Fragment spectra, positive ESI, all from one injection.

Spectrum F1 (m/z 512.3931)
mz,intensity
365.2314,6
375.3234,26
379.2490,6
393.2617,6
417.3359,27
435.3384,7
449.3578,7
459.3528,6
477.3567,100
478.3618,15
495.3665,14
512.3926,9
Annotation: Ion formula probably C29H54NO6+. Retention time: 14.2 min.
Peak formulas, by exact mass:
  375.3234 C25H43O2+
  417.3359 C27H45O3+ (C2H9NO3 lost)
  449.3578 C28H49O4+ (CH5NO2 lost)
  477.3567 C29H49O5+ (H2O + NH3 lost)
  495.3665 C29H51O6+ (NH3 lost)
  512.3926 C29H54NO6+ precursor

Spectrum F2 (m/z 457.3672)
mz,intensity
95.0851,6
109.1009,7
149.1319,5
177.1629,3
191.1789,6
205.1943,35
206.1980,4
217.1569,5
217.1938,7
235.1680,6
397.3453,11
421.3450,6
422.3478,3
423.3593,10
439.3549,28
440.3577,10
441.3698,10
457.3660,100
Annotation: Composition C30H49O3+; not identified further. A better scan would help confirm this. Retention time: 13.5 min.
Peak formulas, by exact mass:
  95.0851 C7H11+
  109.1009 C8H13+
  205.1943 C15H25+
  217.1569 C15H21O+
  217.1938 C16H25+
  235.1680 C15H23O2+
  397.3453 C28H45O+ (C2H4O2 lost)
  421.3450 C30H45O+ (2 H2O lost)
  439.3549 C30H47O2+ (H2O lost)
  457.3660 C30H49O3+ precursor

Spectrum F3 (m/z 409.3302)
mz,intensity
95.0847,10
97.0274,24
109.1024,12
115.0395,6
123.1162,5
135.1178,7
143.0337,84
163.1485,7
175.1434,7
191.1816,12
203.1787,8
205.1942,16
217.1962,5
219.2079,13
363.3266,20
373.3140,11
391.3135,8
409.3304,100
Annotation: Ion formula probably C25H45O4+. Retention time: 13.4 min.
Peak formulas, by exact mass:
  95.0847 C7H11+
  97.0274 C5H5O2+
  109.1024 C8H13+
  115.0395 C5H7O3+
  143.0337 C6H7O4+
  205.1942 C15H25+
  217.1962 C16H25+
  219.2079 C16H27+
  363.3266 C24H43O2+ (CH2O2 lost)
  409.3304 C25H45O4+ precursor

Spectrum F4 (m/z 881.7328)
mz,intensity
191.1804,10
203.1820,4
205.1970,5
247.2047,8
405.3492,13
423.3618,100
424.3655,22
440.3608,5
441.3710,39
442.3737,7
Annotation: Ion formula probably C60H97O4+. Retention time: 14.1 min.
Peak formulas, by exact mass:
  205.1970 C15H25+
  247.2047 C17H27O+
  405.3492 C30H45+
  423.3618 C30H47O+
  441.3710 C30H49O2+

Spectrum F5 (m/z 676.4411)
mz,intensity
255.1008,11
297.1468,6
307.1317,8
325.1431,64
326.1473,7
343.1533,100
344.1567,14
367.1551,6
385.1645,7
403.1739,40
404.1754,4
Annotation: Likely formula C38H58O9 ([M+NH4]+, ion C38H62NO9+). Retention time: 13.8 min.
Peak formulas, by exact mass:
  255.1008 C16H15O3+
  297.1468 C19H21O3+
  307.1317 C20H19O3+
  325.1431 C20H21O4+
  343.1533 C20H23O5+
  367.1551 C22H23O5+
  403.1739 C22H27O7+

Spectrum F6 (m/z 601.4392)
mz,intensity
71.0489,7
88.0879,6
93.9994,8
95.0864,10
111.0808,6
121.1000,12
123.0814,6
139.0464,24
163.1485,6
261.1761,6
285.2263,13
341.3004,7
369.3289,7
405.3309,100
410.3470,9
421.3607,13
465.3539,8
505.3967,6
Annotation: By mass alone: 95.0864 C7H11+, 88.0879 C3H10N3+. Retention time: 13.7 min.

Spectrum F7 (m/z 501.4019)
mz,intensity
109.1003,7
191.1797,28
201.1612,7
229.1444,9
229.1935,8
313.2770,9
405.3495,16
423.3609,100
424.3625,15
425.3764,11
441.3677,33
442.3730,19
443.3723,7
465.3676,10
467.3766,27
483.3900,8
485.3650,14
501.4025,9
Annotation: Ranked ion formulas (unconfirmed): C26H53N4O5+ (score 0.23, explains 85%). Retention time: 14.1 min.

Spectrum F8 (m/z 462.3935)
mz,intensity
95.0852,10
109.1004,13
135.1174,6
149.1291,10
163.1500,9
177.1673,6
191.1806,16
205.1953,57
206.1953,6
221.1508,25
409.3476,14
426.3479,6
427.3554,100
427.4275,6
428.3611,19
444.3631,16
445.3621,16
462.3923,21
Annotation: Likely formula C29H48O3 ([M+NH4]+, ion C29H52NO3+). Class: Steroids and steroid derivatives. A better scan would help confirm this. Retention time: 13.9 min.
Peak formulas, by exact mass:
  95.0852 C7H11+
  109.1004 C8H13+
  205.1953 C15H25+
  221.1508 C14H21O2+
  409.3476 C29H45O+ (2 H2O + NH3 lost)
  427.3554 C29H47O2+ (H2O + NH3 lost)
  445.3621 C29H49O3+ (NH3 lost)
  462.3923 C29H52NO3+ precursor

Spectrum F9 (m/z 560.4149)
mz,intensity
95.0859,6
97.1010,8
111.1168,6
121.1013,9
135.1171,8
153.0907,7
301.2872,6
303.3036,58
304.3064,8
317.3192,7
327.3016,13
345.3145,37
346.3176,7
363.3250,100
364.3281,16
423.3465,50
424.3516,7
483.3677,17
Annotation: By mass alone: 111.1168 C8H15+, 97.1010 C7H13+, 95.0859 C7H11+. Retention time: 13.7 min.

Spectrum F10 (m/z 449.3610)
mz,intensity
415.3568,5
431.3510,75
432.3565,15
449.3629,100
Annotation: Losses from the precursor: H2O to 431.3510. Ranked ion formulas (unconfirmed): C28H49O4+ (score 0.79, explains 87%); C26H50NaO4+ (score 0.12, explains 87%). If right, neutral C28H48O4, [M+H]+. Retention time: 13.8 min.

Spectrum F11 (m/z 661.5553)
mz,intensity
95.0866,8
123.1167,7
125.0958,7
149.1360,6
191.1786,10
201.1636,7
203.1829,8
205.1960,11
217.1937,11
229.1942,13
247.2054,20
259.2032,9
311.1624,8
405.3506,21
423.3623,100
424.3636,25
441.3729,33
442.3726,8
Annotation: By mass alone: 95.0866 C7H11+. Retention time: 14.1 min.

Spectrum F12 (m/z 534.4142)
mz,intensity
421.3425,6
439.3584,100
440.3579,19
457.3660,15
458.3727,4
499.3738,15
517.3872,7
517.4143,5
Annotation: Ion formula probably C32H56NO5+. Retention time: 13.8 min.
Peak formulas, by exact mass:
  421.3425 C30H45O+
  439.3584 C30H47O2+ (C2H9NO3 lost)
  457.3660 C30H49O3+ (C2H7NO2 lost)
  499.3738 C32H51O4+ (H2O + NH3 lost)
  517.3872 C32H53O5+ (NH3 lost)

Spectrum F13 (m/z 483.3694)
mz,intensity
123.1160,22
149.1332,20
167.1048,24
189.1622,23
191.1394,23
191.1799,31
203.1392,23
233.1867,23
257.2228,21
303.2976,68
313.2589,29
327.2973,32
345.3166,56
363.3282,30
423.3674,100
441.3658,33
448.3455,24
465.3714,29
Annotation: Unassigned. Retention time: 13.9 min.

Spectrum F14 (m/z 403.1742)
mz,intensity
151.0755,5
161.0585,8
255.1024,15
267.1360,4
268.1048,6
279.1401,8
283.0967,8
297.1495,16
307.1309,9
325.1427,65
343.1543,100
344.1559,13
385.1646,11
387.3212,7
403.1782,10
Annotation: Likely formula C22H26O7 ([M+H]+, ion C22H27O7+). Retention time: 13.9 min.
Peak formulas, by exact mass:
  151.0755 C9H11O2+
  161.0585 C10H9O2+
  255.1024 C16H15O3+
  267.1360 C18H19O2+
  283.0967 C17H15O4+
  297.1495 C19H21O3+
  307.1309 C20H19O3+ (C2H8O4 lost)
  325.1427 C20H21O4+ (C2H6O3 lost)
  343.1543 C20H23O5+ (C2H4O2 lost)
  385.1646 C22H25O6+ (H2O lost)
  403.1782 C22H27O7+ precursor

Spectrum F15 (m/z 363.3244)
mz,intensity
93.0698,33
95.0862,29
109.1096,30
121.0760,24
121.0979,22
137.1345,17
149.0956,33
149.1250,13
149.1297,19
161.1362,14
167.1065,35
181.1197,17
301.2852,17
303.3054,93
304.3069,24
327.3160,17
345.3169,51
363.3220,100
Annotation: Ion formula probably C24H43O2+. Retention time: 14.0 min.
Peak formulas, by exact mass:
  93.0698 C7H9+
  95.0862 C7H11+
  149.0956 C10H13O+
  167.1065 C10H15O2+
  301.2852 C22H37+ (C2H6O2 lost)
  303.3054 C22H39+ (C2H4O2 lost)
  345.3169 C24H41O+ (H2O lost)
  363.3220 C24H43O2+ precursor

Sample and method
Species: Euphorbia fiherenensis
Acquired on: Maxis II q-TOF
Study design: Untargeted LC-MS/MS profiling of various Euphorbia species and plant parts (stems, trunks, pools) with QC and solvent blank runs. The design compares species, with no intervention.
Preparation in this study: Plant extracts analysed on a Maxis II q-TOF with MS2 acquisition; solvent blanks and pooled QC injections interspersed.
Dataset: Various plant parts
